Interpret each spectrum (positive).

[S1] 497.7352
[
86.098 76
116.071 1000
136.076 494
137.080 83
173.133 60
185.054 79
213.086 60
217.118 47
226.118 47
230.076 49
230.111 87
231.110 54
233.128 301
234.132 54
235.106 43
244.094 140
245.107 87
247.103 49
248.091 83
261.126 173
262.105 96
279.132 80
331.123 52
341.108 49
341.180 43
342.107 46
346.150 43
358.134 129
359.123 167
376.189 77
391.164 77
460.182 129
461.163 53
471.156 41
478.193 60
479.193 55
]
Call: By mass alone: 116.071 C5H10NO2+, 86.098 C5H12N+. No confident formula. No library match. Observed at 3.7 min.

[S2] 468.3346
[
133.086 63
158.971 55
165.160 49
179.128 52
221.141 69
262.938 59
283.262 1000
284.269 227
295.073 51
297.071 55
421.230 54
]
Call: Formula candidates: C26H46NO6+ (61% of fragment height). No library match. Observed at 8.3 min.

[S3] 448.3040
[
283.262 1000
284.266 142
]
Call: Tentative composition C26H42NO5+. A better scan would help confirm this. Confidence 0.80. Observed at 8.3 min.
Peaks:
  m/z 283.262 C18H35O2+ (C8H7NO3 lost)

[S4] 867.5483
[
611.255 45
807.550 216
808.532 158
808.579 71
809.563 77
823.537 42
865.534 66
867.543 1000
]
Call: Tentative composition C42H84KO15+. Another ion of the same compound would help confirm this. Observed at 8.4 min.

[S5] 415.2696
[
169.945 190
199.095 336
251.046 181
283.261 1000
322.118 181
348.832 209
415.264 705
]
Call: Formula candidates: C22H39O7+ (48% of fragment height). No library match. Observed at 8.4 min.

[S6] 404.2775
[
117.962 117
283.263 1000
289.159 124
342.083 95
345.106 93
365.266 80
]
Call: Formula candidates: C24H38NO4+ (50% of fragment height). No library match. Observed at 8.4 min.

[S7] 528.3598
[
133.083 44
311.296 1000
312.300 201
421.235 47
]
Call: Tentative composition C25H54NO8S+. Confidence 0.70. Observed at 9.0 min.
Possible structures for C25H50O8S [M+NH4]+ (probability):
  0.15 CCCCCCCCCCCCCCCCCC(=O)OCCOCC(O)COCCS(=O)(=O)O (in silico)
  0.85 something else
Peaks:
  m/z 311.296 C20H39O2+

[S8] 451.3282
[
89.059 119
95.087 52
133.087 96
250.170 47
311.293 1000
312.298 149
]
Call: By mass alone: 95.087 C7H11+, 89.059 C4H9O2+. Formula candidates: C24H43N4O4+ (100% of fragment height). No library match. Observed at 9.1 min.

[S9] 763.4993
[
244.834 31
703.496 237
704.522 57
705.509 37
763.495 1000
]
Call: Ion formula C38H76KO12+; adduct and structure open. Another ion of the same compound would help confirm this. Observed at 9.3 min.

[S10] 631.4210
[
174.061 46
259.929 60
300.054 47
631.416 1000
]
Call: Ion formula C32H64KO9+; adduct and structure open. Another ion of the same compound would help confirm this. Observed at 9.4 min.

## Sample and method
Acquired on: maXis
Treatment: Chenodeoxycholic acid
Time: 0 h
Setting: bioreactor
Dataset: Bile Acid Bioreactor Samples
Accession: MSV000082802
